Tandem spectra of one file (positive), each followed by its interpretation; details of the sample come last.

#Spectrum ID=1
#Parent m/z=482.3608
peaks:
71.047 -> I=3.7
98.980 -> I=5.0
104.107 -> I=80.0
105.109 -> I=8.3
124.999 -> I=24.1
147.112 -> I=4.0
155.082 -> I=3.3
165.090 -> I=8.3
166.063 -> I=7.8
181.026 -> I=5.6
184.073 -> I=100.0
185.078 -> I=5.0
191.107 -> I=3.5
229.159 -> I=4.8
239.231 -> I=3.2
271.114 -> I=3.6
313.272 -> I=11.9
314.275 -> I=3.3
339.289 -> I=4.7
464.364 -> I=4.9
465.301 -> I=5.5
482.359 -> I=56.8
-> Likely the lipid LPC O-16:0 (C24H52NO6P, [M+H]+). It comes off at 9.4 min.
Annotated peaks: m/z 482.359 C24H53NO6P+ precursor; m/z 339.289 C21H39O3+ loss of C3H14NO3P; m/z 313.272 C19H37O3+ loss of C5H16NO3P; m/z 229.159 C16H21O+; m/z 184.073 C5H15NO4P+; m/z 181.026 C5H10O5P+; m/z 166.063 C5H13NO3P+; m/z 165.090 C10H13O2+; m/z 124.999 C2H6O4P+; m/z 104.107 C5H14NO+

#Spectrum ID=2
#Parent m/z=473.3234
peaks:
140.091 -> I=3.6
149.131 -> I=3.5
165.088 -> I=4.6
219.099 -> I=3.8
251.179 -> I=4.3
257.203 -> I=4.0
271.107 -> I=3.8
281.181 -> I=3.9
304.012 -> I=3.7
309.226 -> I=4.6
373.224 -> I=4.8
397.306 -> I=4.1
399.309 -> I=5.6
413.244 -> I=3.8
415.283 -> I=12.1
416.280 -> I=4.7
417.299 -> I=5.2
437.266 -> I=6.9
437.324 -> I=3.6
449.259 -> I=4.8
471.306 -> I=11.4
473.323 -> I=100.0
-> Ion formula probably C29H45O5+. This scan alone may not settle the call. It comes off at 8.5 min.

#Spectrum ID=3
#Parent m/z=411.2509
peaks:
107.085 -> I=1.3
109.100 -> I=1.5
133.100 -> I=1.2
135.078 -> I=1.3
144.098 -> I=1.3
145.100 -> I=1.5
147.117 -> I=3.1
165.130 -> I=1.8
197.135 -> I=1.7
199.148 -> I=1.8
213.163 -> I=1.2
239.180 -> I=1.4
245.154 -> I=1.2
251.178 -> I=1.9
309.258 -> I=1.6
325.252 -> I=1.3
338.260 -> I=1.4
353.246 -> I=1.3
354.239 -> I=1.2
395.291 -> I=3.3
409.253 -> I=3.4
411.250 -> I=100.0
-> Ion formula probably C24H36NaO4+. This scan alone may not settle the call. It comes off at 7.9 min.
Annotated peaks: m/z 411.250 C24H36NaO4+ precursor; m/z 325.252 C23H33O+ loss of CH3NaO3; m/z 309.258 C23H33+ loss of CH3NaO4; m/z 245.154 C16H21O2+ loss of C8H15NaO2; m/z 239.180 C18H23+ loss of C6H13NaO4; m/z 213.163 C16H21+ loss of C8H15NaO4; m/z 199.148 C15H19+; m/z 147.117 C11H15+; m/z 145.100 C11H13+; m/z 135.078 C7H12NaO+; m/z 133.100 C10H13+; m/z 107.085 C8H11+

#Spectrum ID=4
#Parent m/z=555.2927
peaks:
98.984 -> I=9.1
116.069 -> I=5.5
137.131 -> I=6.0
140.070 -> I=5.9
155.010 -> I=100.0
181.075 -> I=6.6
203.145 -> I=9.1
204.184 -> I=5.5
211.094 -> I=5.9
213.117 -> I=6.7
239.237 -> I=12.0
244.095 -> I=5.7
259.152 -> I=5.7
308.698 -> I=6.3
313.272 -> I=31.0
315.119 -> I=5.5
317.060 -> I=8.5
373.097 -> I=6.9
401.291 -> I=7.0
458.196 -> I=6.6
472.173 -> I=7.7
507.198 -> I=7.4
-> Likely the lipid LPI 16:0 (C25H49O12P, [M+H-H2O]+). This scan alone may not settle the call. It comes off at 8.9 min.
Annotated peaks: m/z 401.291 C22H41O6+ loss of C3H7O5P; m/z 315.119 C11H24O8P+; m/z 313.272 C19H37O3+; m/z 259.152 C13H23O5+; m/z 239.237 C16H31O+; m/z 155.010 C3H8O5P+; m/z 98.984 H4O4P+

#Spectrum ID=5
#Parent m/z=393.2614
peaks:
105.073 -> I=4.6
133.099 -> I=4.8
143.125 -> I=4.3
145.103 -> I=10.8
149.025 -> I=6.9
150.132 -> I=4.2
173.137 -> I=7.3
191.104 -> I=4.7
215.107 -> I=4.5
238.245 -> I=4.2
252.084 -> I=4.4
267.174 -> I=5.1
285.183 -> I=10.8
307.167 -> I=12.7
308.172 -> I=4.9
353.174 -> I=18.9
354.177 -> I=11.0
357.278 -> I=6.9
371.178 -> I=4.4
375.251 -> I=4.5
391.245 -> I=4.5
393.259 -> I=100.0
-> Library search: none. No formula scored well. Precursor loses H2O to 375.251. It comes off at 8.5 min.

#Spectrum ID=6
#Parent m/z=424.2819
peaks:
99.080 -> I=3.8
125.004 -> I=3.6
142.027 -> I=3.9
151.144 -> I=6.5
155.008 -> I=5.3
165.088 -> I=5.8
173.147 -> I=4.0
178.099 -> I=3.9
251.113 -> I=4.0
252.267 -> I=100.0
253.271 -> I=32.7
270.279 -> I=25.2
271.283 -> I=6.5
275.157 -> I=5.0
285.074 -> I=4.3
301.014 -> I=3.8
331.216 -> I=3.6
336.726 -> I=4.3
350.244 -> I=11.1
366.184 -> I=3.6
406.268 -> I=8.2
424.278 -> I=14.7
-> Ion formula probably C20H43NO6P+. This scan alone may not settle the call. It comes off at 8.8 min.
Annotated peaks: m/z 424.278 C20H43NO6P+ precursor; m/z 350.244 C17H37NO4P+ loss of C3H6O2; m/z 270.279 C17H36NO+ loss of C3H7O5P; m/z 252.267 C17H34N+ loss of C3H9O6P

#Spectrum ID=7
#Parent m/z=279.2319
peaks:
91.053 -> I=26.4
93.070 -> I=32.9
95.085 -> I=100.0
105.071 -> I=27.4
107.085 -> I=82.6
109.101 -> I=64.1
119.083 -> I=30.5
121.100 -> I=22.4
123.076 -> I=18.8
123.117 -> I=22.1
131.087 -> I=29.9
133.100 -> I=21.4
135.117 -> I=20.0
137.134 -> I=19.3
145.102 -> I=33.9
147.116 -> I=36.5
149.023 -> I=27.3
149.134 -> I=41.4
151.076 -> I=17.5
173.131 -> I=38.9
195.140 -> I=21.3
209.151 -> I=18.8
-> Tentatively the lipid FA 18:3 (C18H30O2, [M+H]+). It comes off at 9.3 min.

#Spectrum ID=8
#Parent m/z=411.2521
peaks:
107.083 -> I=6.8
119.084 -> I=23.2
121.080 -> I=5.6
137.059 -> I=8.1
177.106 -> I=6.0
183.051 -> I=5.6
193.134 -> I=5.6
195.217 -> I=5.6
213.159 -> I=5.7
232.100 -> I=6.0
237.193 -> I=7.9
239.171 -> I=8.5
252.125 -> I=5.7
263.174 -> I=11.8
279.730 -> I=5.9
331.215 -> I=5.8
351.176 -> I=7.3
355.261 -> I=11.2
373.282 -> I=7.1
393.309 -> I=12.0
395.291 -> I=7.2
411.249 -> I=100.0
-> Ion formula probably C24H36NaO4+. This scan alone may not settle the call. It comes off at 8.0 min.

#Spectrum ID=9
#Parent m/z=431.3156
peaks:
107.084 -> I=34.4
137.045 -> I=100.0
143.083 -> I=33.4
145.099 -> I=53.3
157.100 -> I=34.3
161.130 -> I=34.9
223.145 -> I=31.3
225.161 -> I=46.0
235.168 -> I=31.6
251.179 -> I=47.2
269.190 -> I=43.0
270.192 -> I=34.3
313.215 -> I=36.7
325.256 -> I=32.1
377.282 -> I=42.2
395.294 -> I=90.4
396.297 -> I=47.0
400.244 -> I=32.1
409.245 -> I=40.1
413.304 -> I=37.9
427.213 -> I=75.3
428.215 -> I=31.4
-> The ion is C27H43O4+. Some main peaks are unassigned, so the spectrum may be mixed. It comes off at 7.9 min.

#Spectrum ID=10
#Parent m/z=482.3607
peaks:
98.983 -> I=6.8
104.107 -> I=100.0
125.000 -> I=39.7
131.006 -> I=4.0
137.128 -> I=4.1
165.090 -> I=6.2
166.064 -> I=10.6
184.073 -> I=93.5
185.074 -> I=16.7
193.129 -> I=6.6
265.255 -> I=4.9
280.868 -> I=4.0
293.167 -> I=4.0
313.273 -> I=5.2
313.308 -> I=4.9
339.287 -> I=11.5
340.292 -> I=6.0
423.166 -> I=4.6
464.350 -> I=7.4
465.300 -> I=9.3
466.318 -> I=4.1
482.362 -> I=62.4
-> Likely the lipid LPC O-16:0 (C24H52NO6P, [M+H]+). It comes off at 9.3 min.
Annotated peaks: m/z 482.362 C24H53NO6P+ precursor; m/z 464.350 C24H51NO5P+ loss of H2O; m/z 339.287 C21H39O3+ loss of C3H14NO3P; m/z 313.308 C20H41O2+ loss of C4H12NO4P; m/z 313.273 C19H37O3+ loss of C5H16NO3P; m/z 184.073 C5H15NO4P+; m/z 165.090 C10H13O2+; m/z 125.000 C2H6O4P+; m/z 104.107 C5H14NO+; m/z 98.983 H4O4P+

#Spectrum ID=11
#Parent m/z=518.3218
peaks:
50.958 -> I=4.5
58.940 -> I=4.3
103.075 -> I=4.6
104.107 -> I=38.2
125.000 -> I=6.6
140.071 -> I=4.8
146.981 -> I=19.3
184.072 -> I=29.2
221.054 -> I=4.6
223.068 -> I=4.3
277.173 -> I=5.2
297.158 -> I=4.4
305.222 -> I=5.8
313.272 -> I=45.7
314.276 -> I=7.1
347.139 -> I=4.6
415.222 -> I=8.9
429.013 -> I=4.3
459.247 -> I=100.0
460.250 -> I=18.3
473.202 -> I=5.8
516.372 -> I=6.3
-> Tentatively the lipid LPC 16:0 (C24H50NO7P, [M+Na]+). It comes off at 9.1 min.
Annotated peaks: m/z 459.247 C21H41NaO7P+ loss of C3H9N; m/z 415.222 C19H37NaO6P+ loss of C5H13NO; m/z 313.272 C19H37O3+; m/z 297.158 C14H27NaO3P+; m/z 221.054 C6H15NaO5P+; m/z 146.981 C2H5NaO4P+; m/z 140.071 C7H10NO2+; m/z 104.107 C5H14NO+; m/z 103.075 C5H11O2+

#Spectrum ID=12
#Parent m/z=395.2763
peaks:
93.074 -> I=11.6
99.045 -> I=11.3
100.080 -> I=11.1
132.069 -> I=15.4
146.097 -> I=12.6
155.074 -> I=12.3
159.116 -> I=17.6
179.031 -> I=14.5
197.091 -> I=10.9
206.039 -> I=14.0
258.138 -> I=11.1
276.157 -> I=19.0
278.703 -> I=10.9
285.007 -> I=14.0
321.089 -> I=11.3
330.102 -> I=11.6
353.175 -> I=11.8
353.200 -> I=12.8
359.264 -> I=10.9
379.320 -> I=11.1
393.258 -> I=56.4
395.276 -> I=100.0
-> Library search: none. No formula scored well. Fragments with one fitting formula: 159.116 C12H15+, 146.097 C10H12N+, 99.045 C5H7O2+. It comes off at 8.9 min.

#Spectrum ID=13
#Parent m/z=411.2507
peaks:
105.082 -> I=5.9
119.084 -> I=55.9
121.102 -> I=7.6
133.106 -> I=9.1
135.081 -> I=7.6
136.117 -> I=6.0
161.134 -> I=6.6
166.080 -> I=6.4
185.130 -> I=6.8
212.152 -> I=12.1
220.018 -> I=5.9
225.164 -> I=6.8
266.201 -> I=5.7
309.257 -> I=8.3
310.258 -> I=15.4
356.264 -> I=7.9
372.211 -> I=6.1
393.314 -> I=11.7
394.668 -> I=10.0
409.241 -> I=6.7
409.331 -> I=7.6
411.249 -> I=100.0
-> Ion formula probably C24H36NaO4+. It comes off at 8.0 min.

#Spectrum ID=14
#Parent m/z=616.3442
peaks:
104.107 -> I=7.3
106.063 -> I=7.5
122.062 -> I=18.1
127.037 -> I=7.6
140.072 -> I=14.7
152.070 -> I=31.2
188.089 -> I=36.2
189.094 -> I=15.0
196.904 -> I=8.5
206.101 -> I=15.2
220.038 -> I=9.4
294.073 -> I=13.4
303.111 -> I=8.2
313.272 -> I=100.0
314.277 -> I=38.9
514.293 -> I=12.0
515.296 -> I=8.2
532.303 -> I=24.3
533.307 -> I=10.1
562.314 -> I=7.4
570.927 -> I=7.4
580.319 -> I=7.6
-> Ion C27H55NO12P+, likely [M+H]+ of C27H54NO12P; structure open. It comes off at 8.8 min.
Annotated peaks: m/z 580.319 C27H51NO10P+ loss of 2 H2O; m/z 562.314 C27H49NO9P+ loss of 3 H2O; m/z 532.303 C26H47NO8P+ loss of CH8O4; m/z 515.296 C23H48O10P+ loss of C4H7NO2; m/z 514.293 C26H45NO7P+ loss of CH10O5; m/z 313.272 C19H37O3+; m/z 294.073 C10H17NO7P+; m/z 206.101 C8H16NO5+; m/z 152.070 C8H10NO2+; m/z 104.107 C5H14NO+
Ranked candidates for C27H54NO12P [M+H]+: CCCCCCCCCCCCCCCC(=O)OCC(O)COP(=O)(O)OCCNCC1(O)OCC(O)C(O)C1O: 0.41; CCCCCCCCCCCCCCCC(=O)OC(CO)COP(=O)(O)OCCNCC1(O)OCC(O)C(O)C1O: 0.13; none of these: 0.46

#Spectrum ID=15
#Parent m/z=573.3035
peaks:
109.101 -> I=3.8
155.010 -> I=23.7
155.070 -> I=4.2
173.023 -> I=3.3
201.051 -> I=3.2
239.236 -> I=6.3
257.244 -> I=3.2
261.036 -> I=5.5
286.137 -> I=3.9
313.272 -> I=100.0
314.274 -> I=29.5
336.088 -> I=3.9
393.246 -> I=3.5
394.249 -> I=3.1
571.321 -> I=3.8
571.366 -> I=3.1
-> Likely the lipid LPI 16:0 (C25H49O12P, [M+H]+). It comes off at 8.9 min.
Annotated peaks: m/z 313.272 C19H37O3+; m/z 261.036 C6H14O9P+; m/z 239.236 C16H31O+; m/z 155.070 C8H11O3+; m/z 155.010 C3H8O5P+

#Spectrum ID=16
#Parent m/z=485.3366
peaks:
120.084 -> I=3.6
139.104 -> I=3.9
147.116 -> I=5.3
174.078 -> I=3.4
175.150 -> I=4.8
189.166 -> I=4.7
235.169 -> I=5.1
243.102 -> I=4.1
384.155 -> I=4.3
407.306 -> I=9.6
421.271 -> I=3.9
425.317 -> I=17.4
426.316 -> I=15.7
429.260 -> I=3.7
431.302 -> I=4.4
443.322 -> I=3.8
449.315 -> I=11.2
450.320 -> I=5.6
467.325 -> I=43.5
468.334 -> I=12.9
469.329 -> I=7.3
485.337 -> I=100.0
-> Ion C29H45N2O4+, likely [M+H]+ of C29H44N2O4; structure open. Class: Steroids and steroid derivatives. It comes off at 8.9 min.
Annotated peaks: m/z 485.337 C29H45N2O4+ precursor; m/z 468.334 C29H44N2O3+•; m/z 467.325 C29H43N2O3+ loss of H2O; m/z 449.315 C29H41N2O2+ loss of 2 H2O; m/z 425.317 C27H41N2O2+ loss of C2H4O2; m/z 421.271 C28H37O3+ loss of CH8N2O; m/z 407.306 C27H39N2O+ loss of C2H6O3; m/z 243.102 C15H15O3+; m/z 235.169 C15H23O2+; m/z 147.116 C11H15+
Ranked candidates for C29H44N2O4 [M+H]+: CC(CCC(=O)Nc1ncccc1O)C1CCC2C3C(O)CC4CC(O)CCC4(C)C3CCC12C (in silico): 0.08; CC(CCC(=O)Nc1ncccc1O)C1CCC2C3CC(O)C4CC(O)CCC4(C)C3CCC12C (in silico): 0.04; CC(CCC(=O)Nc1ncccc1O)C1CCC2C3CCC4CC(O)CCC4(C)C3CC(O)C12C (in silico): 0.03; none of these: 0.85

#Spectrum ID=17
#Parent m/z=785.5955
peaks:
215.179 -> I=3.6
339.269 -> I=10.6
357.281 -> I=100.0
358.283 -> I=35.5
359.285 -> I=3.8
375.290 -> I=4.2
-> The ion is C48H81O8+. It comes off at 8.3 min.

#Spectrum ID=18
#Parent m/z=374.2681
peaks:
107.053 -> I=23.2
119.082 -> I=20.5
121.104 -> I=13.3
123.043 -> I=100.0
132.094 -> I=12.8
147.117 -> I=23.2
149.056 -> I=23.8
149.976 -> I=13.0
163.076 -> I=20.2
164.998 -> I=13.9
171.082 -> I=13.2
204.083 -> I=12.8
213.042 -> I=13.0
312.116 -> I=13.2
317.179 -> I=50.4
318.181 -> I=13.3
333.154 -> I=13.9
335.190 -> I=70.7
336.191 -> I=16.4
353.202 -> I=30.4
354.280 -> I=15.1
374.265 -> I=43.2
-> Ion formula probably C23H36NO3+. Some main peaks are unassigned, so the spectrum may be mixed. It comes off at 9.2 min.

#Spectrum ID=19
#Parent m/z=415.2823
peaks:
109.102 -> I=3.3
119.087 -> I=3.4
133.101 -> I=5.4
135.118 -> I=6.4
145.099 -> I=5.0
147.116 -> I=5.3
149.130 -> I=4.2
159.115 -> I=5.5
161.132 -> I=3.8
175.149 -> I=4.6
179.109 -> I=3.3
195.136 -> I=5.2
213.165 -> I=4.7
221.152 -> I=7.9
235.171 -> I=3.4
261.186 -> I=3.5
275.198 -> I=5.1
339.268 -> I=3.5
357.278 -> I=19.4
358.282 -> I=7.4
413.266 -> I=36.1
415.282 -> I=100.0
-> The ion is C24H40NaO4+. It comes off at 8.4 min.
Annotated peaks: m/z 415.282 C24H40NaO4+ precursor; m/z 339.268 C24H35O+ loss of H5NaO3; m/z 261.186 C17H25O2+ loss of C7H15NaO2; m/z 195.136 C10H20NaO2+; m/z 161.132 C12H17+; m/z 147.116 C11H15+; m/z 133.101 C10H13+

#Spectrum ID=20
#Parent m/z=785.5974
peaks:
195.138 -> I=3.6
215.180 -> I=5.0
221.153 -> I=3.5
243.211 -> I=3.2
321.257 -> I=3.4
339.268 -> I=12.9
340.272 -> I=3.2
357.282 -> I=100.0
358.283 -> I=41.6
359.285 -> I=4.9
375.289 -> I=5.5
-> The ion is C48H81O8+. It comes off at 8.3 min.

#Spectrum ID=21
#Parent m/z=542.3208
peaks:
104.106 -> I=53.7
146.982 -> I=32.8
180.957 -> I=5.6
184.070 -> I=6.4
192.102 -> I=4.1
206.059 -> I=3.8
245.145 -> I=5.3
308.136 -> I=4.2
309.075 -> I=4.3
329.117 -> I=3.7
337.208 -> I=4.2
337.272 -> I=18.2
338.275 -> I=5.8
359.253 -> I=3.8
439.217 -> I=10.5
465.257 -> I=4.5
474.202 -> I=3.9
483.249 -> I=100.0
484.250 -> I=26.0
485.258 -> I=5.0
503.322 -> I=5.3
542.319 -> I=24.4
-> Ion C26H50NNaO7P+, likely [M+Na]+ of C26H50NO7P; structure open. It comes off at 8.8 min.
Annotated peaks: m/z 542.319 C26H50NNaO7P+ precursor; m/z 483.249 C23H41NaO7P+ loss of C3H9N; m/z 308.136 C14H24NNaO3P+; m/z 192.102 C11H14NO2+; m/z 146.982 C2H5NaO4P+; m/z 104.106 C5H14NO+

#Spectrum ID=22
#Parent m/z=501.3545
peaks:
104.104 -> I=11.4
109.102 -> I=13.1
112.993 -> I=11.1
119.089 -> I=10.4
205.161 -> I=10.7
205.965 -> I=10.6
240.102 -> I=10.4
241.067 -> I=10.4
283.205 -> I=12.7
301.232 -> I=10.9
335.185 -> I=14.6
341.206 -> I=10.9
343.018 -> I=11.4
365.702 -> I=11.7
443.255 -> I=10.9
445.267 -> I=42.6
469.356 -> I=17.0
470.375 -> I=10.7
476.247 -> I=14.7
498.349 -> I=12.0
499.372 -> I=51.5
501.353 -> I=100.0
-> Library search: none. No formula scored well. Fragments with one fitting formula: 109.102 C8H13+. It comes off at 9.4 min.

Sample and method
Organisms in the study include: Homo sapiens, Rattus norvegicus
Mass spectrometer: maXis
Preparation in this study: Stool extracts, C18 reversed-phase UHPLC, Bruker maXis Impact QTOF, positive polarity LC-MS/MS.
Material: stool
Method: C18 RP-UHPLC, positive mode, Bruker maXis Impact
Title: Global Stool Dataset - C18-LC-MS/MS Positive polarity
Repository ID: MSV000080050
